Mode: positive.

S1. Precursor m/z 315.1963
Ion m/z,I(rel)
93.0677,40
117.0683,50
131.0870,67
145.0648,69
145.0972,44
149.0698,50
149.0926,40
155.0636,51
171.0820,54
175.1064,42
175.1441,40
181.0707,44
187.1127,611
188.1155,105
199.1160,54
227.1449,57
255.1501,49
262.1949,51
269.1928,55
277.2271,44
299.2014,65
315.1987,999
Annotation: No confident formula. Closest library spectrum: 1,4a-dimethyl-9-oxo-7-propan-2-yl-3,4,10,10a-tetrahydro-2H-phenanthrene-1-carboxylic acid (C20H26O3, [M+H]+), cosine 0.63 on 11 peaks; too weak to name it. Retention 270 s.

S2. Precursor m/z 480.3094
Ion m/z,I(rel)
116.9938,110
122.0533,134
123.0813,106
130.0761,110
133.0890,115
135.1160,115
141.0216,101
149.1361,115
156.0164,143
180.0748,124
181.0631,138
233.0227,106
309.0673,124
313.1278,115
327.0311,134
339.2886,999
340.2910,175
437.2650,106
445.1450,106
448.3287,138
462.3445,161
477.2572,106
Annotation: Probably LPE 18:1, C23H46NO7P, as [M+H]+. Retention 293 s.

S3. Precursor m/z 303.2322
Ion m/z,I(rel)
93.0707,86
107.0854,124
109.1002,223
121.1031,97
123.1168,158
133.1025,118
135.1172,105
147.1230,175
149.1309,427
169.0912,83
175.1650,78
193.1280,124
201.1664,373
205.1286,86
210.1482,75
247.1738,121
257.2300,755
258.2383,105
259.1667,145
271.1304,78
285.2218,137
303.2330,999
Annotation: Ion formula C20H31O2+; adduct and structure open. Retention 359 s.

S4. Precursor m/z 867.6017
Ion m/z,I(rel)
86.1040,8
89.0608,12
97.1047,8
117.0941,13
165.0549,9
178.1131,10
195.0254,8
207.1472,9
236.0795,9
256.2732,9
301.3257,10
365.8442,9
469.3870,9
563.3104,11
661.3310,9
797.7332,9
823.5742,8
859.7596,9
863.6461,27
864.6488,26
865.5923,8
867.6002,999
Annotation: No confident formula. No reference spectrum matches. Retention 403 s.

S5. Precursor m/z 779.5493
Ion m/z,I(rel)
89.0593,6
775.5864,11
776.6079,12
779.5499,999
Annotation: Best ion formula, uncertain: C39H80NaO13+. Another ion of the same compound would help confirm this. Retention 404 s.

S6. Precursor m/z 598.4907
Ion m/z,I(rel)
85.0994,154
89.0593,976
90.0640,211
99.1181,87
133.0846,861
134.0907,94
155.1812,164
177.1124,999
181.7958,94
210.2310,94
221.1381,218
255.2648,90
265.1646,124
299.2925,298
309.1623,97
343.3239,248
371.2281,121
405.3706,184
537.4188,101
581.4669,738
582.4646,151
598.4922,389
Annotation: Ion formula C31H68NO9+; adduct and structure open. This scan alone may not settle the call. Retention 411 s.

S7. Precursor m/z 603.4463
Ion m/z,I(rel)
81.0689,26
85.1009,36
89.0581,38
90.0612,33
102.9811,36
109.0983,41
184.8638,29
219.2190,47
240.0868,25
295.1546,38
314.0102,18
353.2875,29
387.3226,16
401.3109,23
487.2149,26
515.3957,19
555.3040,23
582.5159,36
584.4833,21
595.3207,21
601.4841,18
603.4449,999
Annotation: Best ion formula, uncertain: C31H64NaO9+. Another ion of the same compound would help confirm this. Retention 413 s.

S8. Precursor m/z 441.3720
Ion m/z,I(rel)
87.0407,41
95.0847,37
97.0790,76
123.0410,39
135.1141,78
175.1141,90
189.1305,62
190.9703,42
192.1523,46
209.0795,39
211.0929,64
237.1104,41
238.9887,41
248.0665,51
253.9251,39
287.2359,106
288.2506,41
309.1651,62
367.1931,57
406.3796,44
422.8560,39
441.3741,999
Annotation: Best ion formula, uncertain: C30H49O2+. Retention 444 s.

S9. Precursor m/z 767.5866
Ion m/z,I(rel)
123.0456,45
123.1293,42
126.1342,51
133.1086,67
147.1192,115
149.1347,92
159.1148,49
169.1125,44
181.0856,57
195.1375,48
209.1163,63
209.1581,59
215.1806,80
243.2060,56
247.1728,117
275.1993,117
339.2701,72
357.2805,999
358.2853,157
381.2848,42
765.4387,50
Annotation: Best ion formula, uncertain: C48H79O7+. Class: Steroids and steroid derivatives. Retention 453 s.
Peak formulas, by exact mass: 181.0856 C10H13O3+ | 195.1375 C12H19O2+ | 209.1163 C12H17O3+ | 215.1806 C16H23+ | 275.1993 C18H27O2+ | 339.2701 C24H35O+ | 357.2805 C24H37O2+ | 381.2848 C19H41O7+
